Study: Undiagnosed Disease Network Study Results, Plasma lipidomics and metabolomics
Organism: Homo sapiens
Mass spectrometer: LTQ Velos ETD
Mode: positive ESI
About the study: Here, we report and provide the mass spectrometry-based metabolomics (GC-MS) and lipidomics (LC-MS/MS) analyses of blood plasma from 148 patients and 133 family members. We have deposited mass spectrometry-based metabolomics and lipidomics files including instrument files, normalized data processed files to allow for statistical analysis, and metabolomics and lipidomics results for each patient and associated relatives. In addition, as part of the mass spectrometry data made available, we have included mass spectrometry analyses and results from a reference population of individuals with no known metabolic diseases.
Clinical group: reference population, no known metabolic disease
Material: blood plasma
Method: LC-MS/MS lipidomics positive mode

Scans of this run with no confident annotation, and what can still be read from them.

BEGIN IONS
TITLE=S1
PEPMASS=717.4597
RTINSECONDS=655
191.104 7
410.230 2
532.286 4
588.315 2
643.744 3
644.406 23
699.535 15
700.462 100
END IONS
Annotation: Tentative composition C42H61N4O6+. A better scan would help confirm this.

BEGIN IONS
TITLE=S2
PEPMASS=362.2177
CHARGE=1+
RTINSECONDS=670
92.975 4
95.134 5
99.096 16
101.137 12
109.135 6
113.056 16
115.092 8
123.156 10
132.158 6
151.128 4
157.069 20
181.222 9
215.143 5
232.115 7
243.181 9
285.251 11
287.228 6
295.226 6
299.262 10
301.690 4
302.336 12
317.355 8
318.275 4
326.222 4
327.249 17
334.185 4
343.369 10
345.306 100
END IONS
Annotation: The ion is C17H32NO7+. A better scan would help confirm this. Much of the strong signal is not assigned to this ion.

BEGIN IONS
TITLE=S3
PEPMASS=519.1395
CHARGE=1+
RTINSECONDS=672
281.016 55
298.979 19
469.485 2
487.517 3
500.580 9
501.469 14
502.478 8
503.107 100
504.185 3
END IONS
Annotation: Reads as siloxane background ion. A better scan would help confirm this. Estimated probability 0.93.

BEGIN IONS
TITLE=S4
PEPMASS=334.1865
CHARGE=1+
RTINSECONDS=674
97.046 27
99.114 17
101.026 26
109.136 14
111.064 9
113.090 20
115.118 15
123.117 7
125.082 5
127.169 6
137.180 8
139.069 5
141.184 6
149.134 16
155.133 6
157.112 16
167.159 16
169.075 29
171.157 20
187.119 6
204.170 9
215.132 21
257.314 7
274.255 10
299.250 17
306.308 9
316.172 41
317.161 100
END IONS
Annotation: Precursor loses NH3 to 317.161. Low-mass fragments fit 123.117 C9H15+.

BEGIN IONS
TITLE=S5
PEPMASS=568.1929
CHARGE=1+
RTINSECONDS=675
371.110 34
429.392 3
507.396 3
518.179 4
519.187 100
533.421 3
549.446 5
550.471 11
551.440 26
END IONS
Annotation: Reads as siloxane background ion. A better scan would help confirm this. Estimated probability 0.93.

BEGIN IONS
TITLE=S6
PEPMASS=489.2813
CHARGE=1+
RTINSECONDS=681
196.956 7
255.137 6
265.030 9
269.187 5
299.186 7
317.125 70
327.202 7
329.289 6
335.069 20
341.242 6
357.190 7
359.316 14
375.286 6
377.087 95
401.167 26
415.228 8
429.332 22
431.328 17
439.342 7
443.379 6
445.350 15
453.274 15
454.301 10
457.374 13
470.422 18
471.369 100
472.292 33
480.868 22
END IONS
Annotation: Tentative composition C26H42NaO7+. A better scan would help confirm this. Much of the strong signal is not assigned to this ion.

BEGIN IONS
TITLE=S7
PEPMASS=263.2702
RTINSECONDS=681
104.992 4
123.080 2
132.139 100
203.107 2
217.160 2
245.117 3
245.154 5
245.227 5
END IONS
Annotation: Tentative composition C14H35N2O2+. Estimated probability 0.74.
Peak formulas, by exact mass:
- 132.139 = C7H18NO+

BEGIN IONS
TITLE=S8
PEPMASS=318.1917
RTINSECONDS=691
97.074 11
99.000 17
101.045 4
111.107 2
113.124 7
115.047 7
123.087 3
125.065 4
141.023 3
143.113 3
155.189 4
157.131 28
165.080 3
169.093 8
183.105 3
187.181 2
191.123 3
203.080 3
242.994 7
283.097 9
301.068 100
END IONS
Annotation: The ion is C15H28NO6+. A better scan would help confirm this. Much of the strong signal is not assigned to this ion.
